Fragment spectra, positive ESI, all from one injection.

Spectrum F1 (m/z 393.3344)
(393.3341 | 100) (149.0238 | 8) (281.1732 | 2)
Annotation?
Best ion formula, uncertain: C23H46NaO3+. A better scan would help confirm this. It comes off at 21.0 min.

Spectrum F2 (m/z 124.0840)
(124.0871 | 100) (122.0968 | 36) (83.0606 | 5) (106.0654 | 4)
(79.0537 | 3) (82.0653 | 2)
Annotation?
Not annotated. It comes off at 21.2 min.

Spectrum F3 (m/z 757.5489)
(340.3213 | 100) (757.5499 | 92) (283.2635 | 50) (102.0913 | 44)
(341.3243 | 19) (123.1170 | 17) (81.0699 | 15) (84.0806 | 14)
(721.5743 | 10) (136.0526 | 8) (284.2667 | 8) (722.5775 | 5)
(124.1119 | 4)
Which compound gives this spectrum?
Neutral losses: HCl to 721.5743. Fragments with one fitting formula: 123.1170 C9H15+, 84.0806 C5H10N+, 81.0699 C6H9+. It comes off at 21.2 min.

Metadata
Organism or sample type: Pseudo-nitzschia multistriata
MS platform: Bruker Daltonics maXis series
Preparation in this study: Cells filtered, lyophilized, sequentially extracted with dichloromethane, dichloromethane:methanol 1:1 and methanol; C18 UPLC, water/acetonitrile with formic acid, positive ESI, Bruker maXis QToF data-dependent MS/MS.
Study design: The marine diatom Pseudo-nitzschia multistriata was studied during sexual reproduction. Vegetative monocultures of two opposite mating types were compared with mixed cultures (cross) at three harvest times. Cell extracts were profiled by untargeted LC-MS/MS.
Sample: medium: artificial sea water; material: cell pellet endo-metabolites
Dataset: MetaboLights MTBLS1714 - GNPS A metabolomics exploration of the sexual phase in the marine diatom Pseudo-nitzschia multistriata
